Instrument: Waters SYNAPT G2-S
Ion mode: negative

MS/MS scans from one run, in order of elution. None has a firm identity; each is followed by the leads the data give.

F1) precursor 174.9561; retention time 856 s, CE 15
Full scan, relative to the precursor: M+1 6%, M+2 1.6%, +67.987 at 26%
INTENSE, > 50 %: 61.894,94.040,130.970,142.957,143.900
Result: Likely inorganic or metal-containing ion. A better scan would help confirm this. Estimated probability 0.78.

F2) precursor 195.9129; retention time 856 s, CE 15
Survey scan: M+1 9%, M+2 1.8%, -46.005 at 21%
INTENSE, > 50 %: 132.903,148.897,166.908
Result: Best ion formula, uncertain: C5HCl3NO-. A better scan would help confirm this. Some main peaks are unassigned, so the spectrum may be mixed.

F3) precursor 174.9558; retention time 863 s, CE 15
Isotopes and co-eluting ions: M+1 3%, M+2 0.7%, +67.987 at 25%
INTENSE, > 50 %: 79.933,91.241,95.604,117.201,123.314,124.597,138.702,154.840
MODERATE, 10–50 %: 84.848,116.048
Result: Likely calcium adduct ion: CaC3H3O6-. A better scan would help confirm this. Estimated probability 0.87.

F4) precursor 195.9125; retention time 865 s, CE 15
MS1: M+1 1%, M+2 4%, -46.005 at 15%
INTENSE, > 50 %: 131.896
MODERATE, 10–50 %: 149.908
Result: Best ion formula, uncertain: C5HCl3NO-. A better scan would help confirm this. Some main peaks are unassigned, so the spectrum may be mixed.

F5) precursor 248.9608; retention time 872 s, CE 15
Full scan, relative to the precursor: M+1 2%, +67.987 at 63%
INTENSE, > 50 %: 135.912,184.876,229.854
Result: Likely inorganic or metal-containing ion. A better scan would help confirm this. Estimated probability 0.78.

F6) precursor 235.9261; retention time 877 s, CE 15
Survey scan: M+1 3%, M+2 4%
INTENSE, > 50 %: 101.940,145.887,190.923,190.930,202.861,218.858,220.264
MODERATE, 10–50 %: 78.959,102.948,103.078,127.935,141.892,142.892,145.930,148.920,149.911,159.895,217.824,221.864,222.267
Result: Likely inorganic or metal-containing ion. A better scan would help confirm this. Estimated probability 0.78.

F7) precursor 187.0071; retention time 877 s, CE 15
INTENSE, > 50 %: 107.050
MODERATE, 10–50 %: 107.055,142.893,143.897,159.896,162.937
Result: [M-H]- of C7H8O4S; a weak lead is p-Cresol sulfate, Cc1ccc(OS(=O)(=O)O)cc1 or something close to it. A better scan would help confirm this. Estimated probability 0.56.
Possible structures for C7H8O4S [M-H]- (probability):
- p-Cresol sulfate, Cc1ccc(OS(=O)(=O)O)cc1 26%
- o-cresol sulfate, Cc1ccccc1OS(=O)(=O)O 4%
- other 70%
Peak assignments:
- 107.050: C7H7O- (SO3 lost)

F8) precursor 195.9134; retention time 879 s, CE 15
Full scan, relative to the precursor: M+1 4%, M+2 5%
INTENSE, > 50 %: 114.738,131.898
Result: Likely inorganic or metal-containing ion. A better scan would help confirm this. Estimated probability 0.78.

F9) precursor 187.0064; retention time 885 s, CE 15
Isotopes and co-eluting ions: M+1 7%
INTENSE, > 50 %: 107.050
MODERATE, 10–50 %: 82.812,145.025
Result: Likely formula C7H8O4S ([M-H]-, ion C7H7O4S-). A better scan would help confirm this. Estimated probability 0.83.
Possible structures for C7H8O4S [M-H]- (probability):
- p-Cresol sulfate, Cc1ccc(OS(=O)(=O)O)cc1 21%
- o-cresol sulfate, Cc1ccccc1OS(=O)(=O)O 6%
- other 73%
Peak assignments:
- 107.050: C7H7O- (SO3 lost)

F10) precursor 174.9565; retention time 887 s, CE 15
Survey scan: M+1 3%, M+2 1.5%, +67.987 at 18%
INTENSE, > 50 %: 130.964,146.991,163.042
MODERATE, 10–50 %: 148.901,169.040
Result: Likely inorganic or metal-containing ion. A better scan would help confirm this. Estimated probability 0.78.

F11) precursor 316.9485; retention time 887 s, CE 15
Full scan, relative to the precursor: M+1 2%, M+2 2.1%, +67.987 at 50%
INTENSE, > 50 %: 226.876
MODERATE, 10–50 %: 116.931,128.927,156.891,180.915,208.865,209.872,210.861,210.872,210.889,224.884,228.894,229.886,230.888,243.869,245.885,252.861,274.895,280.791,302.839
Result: Likely inorganic or metal-containing ion. A better scan would help confirm this. Estimated probability 0.73.

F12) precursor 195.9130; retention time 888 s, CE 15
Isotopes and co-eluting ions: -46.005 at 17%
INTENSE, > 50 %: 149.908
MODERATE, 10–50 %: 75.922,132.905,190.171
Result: Best ion formula, uncertain: C5HCl3NO-. A better scan would help confirm this.

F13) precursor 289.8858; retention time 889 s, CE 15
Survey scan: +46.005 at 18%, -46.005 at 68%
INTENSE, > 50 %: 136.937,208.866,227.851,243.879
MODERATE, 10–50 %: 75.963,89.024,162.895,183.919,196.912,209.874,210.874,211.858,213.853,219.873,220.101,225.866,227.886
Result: Likely inorganic or metal-containing ion. A better scan would help confirm this. Estimated probability 0.77.

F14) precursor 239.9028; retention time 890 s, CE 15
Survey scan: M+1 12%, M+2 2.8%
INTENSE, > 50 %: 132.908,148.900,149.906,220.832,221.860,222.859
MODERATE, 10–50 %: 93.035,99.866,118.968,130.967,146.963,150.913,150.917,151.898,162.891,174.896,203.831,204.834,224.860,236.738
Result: Likely inorganic or metal-containing ion. A better scan would help confirm this. Estimated probability 0.78.

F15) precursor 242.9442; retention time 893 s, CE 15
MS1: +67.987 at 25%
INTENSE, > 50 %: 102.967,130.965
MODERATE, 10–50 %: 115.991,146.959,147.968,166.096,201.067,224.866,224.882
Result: Likely inorganic or metal-containing ion. A better scan would help confirm this. Estimated probability 0.78.

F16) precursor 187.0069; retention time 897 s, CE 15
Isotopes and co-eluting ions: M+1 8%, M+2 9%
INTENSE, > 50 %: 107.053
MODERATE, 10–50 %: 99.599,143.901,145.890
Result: Ion formula C7H7O4S-; adduct and structure open. A better scan would help confirm this. Some main peaks are unassigned, so the spectrum may be mixed.
